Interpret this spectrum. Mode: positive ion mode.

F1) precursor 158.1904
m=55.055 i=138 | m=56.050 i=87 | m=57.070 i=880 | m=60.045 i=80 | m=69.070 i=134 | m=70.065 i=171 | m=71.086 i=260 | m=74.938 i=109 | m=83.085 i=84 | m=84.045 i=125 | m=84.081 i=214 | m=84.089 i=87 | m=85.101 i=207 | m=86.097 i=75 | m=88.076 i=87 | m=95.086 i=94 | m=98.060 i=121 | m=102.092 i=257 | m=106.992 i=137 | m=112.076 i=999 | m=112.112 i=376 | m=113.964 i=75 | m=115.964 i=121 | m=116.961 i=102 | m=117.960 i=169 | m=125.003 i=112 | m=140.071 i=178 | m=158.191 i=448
Tentative composition C10H24N+. RT 2.6 min.

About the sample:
Mass spectrometer: Q Exactive
Sample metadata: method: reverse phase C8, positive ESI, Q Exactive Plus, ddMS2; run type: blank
Title: Mice GIMap Large-Intestine Positive
Repository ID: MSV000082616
